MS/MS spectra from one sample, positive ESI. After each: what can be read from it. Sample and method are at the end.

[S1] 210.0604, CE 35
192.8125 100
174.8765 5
The ion is C6H12NO7+. A better scan would help confirm this. Some main peaks are unassigned, so the spectrum may be mixed. The spectrum may be mixed. Observed at 15.1 min.

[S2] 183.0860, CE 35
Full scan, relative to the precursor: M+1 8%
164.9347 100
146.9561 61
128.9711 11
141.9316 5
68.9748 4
The ion is C6H15O6+. A better scan would help confirm this. Some main peaks are unassigned, so the spectrum may be mixed. Observed at 14.6 min.

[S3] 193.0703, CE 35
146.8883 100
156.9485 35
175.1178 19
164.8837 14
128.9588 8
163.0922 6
Best ion formula, uncertain: C7H13O6+. A better scan would help confirm this. Some main peaks are unassigned, so the spectrum may be mixed. Observed at 15.0 min.

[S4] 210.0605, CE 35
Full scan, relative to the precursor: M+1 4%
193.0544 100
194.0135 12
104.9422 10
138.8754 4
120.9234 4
The ion is C6H12NO7+. A better scan would help confirm this. Some main peaks are unassigned, so the spectrum may be mixed. Observed at 15.5 min.

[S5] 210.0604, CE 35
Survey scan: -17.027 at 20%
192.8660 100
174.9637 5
The ion is C6H12NO7+. A better scan would help confirm this. Some main peaks are unassigned, so the spectrum may be mixed. Observed at 16.2 min.

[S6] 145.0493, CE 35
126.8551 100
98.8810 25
The ion is C6H9O4+. A better scan would help confirm this. Some main peaks are unassigned, so the spectrum may be mixed. Observed at 15.1 min.

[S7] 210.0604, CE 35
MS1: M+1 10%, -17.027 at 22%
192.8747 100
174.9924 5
The ion is C6H12NO7+. A better scan would help confirm this. Some main peaks are unassigned, so the spectrum may be mixed. Observed at 16.3 min.

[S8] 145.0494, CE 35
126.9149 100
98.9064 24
Best ion formula, uncertain: C6H9O4+. Some main peaks are unassigned, so the spectrum may be mixed. Observed at 15.1 min.

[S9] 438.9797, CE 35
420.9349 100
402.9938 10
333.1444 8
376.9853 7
Reads as inorganic or metal-containing ion. A better scan would help confirm this. Observed at 15.3 min.

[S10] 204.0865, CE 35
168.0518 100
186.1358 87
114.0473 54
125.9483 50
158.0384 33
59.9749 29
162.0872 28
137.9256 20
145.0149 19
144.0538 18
Best ion formula, uncertain: C8H14NO5+. Another ion of the same compound would help confirm this. Some main peaks are unassigned, so the spectrum may be mixed. The spectrum may be mixed. Observed at 15.9 min.

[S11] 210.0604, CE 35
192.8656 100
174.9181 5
The ion is C6H12NO7+. A better scan would help confirm this. Some main peaks are unassigned, so the spectrum may be mixed. The spectrum may be mixed. Observed at 15.1 min.

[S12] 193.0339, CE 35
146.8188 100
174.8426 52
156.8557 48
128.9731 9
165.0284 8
Reads as inorganic or metal-containing ion. The spectrum may be mixed. Observed at 16.0 min.

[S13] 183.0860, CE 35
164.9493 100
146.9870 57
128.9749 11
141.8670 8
Reads as inorganic or metal-containing ion. A better scan would help confirm this. The spectrum may be mixed. Observed at 15.9 min.

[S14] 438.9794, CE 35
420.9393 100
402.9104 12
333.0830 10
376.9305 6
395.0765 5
Reads as inorganic or metal-containing ion. A better scan would help confirm this. Observed at 15.9 min.

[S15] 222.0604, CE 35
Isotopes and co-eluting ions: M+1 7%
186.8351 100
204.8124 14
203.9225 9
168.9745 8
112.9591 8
Best ion formula, uncertain: C7H12NO7+. A better scan would help confirm this. Some main peaks are unassigned, so the spectrum may be mixed. Observed at 14.8 min.

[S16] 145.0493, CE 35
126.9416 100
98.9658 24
The ion is C6H9O4+. A better scan would help confirm this. Some main peaks are unassigned, so the spectrum may be mixed. The spectrum may be mixed. Observed at 15.3 min.

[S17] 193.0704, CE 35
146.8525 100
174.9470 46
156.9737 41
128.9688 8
Best ion formula, uncertain: C7H13O6+. A better scan would help confirm this. Some main peaks are unassigned, so the spectrum may be mixed. The spectrum may be mixed. Observed at 16.1 min.

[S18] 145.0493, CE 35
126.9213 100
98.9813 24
Best ion formula, uncertain: C6H9O4+. A better scan would help confirm this. Some main peaks are unassigned, so the spectrum may be mixed. Observed at 15.9 min.

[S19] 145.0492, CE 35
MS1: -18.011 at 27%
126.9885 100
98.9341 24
Best ion formula, uncertain: C6H9O4+. A better scan would help confirm this. Some main peaks are unassigned, so the spectrum may be mixed. Observed at 15.9 min.

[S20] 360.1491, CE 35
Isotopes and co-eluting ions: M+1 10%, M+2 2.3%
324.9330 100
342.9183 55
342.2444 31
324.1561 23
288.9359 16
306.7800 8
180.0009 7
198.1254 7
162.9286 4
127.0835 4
Best ion formula, uncertain: C12H26NO11+. A better scan would help confirm this. Some main peaks are unassigned, so the spectrum may be mixed. Observed at 15.4 min.

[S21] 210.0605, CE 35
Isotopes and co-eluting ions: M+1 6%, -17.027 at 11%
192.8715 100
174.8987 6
The ion is C6H12NO7+. A better scan would help confirm this. Some main peaks are unassigned, so the spectrum may be mixed. Observed at 15.6 min.

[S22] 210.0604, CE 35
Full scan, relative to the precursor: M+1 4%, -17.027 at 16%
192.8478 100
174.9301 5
The ion is C6H12NO7+. A better scan would help confirm this. Some main peaks are unassigned, so the spectrum may be mixed. Observed at 16.2 min.

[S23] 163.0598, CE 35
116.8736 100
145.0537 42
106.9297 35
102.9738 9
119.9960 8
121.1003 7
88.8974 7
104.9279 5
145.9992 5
Best ion formula, uncertain: C6H11O5+. Some main peaks are unassigned, so the spectrum may be mixed. The spectrum may be mixed. Observed at 16.0 min.

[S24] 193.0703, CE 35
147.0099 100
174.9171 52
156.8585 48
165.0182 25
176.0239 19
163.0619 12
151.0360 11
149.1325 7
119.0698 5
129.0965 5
Best ion formula, uncertain: C7H13O6+. A better scan would help confirm this. Some main peaks are unassigned, so the spectrum may be mixed. Observed at 14.3 min.

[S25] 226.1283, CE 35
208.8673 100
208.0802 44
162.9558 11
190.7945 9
Best ion formula, uncertain: C8H20NO6+. A better scan would help confirm this. Some main peaks are unassigned, so the spectrum may be mixed. Observed at 16.1 min.

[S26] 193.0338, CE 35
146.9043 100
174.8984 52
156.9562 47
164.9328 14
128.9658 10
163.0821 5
Reads as inorganic or metal-containing ion. The spectrum may be mixed. Observed at 15.5 min.

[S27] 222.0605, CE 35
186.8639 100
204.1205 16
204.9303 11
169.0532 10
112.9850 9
Best ion formula, uncertain: C7H12NO7+. A better scan would help confirm this. Some main peaks are unassigned, so the spectrum may be mixed. Observed at 14.3 min.

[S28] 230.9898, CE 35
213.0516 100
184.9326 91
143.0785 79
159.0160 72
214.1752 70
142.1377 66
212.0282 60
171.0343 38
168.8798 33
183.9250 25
No confident formula. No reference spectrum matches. Observed at 15.0 min.

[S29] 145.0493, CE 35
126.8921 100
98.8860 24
Best ion formula, uncertain: C6H9O4+. A better scan would help confirm this. Some main peaks are unassigned, so the spectrum may be mixed. Observed at 15.9 min.

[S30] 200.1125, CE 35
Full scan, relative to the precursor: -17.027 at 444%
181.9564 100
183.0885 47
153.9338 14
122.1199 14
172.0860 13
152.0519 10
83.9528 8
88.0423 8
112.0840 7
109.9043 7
Best ion formula, uncertain: C6H18NO6+. Another ion of the same compound would help confirm this. Some main peaks are unassigned, so the spectrum may be mixed. Observed at 15.6 min.

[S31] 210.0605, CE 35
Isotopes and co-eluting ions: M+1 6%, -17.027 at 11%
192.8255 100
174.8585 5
The ion is C6H12NO7+. A better scan would help confirm this. Some main peaks are unassigned, so the spectrum may be mixed. Observed at 15.7 min.

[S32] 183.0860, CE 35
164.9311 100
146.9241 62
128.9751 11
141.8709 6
Best ion formula, uncertain: C6H15O6+. A better scan would help confirm this. Some main peaks are unassigned, so the spectrum may be mixed. The spectrum may be mixed. Observed at 15.3 min.

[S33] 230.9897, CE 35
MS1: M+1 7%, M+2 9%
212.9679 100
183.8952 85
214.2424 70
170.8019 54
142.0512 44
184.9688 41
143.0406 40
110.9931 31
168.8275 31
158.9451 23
Best ion formula, uncertain: C6H8KO7+. Another ion of the same compound would help confirm this. Some main peaks are unassigned, so the spectrum may be mixed. Observed at 15.6 min.

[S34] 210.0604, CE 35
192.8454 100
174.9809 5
The ion is C6H12NO7+. A better scan would help confirm this. Some main peaks are unassigned, so the spectrum may be mixed. The spectrum may be mixed. Observed at 15.6 min.

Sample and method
Listed for the study as a whole: Petroselinum crispum, blank sample
Acquired on: LTQ-FT (Thermo Fisher Scientific)
Sample: cultivar: Paramount; organism: Petroselinum crispum; tissue: shoot
Title: LC-MS analysis of parsley
Repository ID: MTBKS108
